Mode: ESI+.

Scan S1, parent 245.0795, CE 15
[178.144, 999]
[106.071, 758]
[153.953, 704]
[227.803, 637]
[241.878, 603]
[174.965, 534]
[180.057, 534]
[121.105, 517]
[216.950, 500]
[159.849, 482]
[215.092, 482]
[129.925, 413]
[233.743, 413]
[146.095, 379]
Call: Formula: undetermined. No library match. The spectrum may be mixed. It comes off at 11.0 min.

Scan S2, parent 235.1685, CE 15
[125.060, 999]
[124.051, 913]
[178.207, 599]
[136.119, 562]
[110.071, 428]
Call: Best ion formula, uncertain: C15H23O2+. The spectrum may be mixed. It comes off at 11.9 min.
Peaks: 125.060 = C7H9O2+

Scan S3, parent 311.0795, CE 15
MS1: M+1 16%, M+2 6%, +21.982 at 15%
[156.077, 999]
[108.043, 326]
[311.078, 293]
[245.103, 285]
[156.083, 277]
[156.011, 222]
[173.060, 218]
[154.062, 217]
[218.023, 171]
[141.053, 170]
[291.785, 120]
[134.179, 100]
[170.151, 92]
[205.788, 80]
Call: Likely Sulfadimethoxine, COc1cc(NS(=O)(=O)c2ccc(N)cc2)nc(OC)n1 (C12H14N4O4S, [M+H]+). Likely class: Benzene and substituted derivatives. It comes off at 12.8 min.
Peaks: 154.062 = C6H8N3O2+ (piece *Nc1cc(OC)nc(OC)n1); 156.011 = C6H6NO2S+ (piece *S(=O)(=O)c1ccc(N)cc1); 156.077 = C6H10N3O2+ (piece *Nc1cc(OC)nc(OC)n1); 218.023 = C6H8N3O4S+ (piece *S(=O)(=O)Nc1cc(OC)nc(OC)n1); 245.103 = C12H13N4O2+ loss of H2O2S; 311.078 = C12H15N4O4S+ precursor
Possible structures for C12H14N4O4S [M+H]+ (probability): Sulfadimethoxine, COc1cc(NS(=O)(=O)c2ccc(N)cc2)nc(OC)n1: 0.75; sulphamoprine, COc1cc(OC)nc(NS(=O)(=O)c2ccc(N)cc2)n1: 0.14; Sulfadoxine, COc1ncnc(NS(=O)(=O)c2ccc(N)cc2)c1OC: 0.07; something else: 0.04

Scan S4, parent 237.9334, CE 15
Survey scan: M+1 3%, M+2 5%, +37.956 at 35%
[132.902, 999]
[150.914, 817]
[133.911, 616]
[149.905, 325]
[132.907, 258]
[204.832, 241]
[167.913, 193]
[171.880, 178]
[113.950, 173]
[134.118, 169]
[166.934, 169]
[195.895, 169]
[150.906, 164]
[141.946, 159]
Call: Formula: undetermined. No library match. It comes off at 13.9 min.

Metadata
Instrument: Waters SYNAPT G2-S
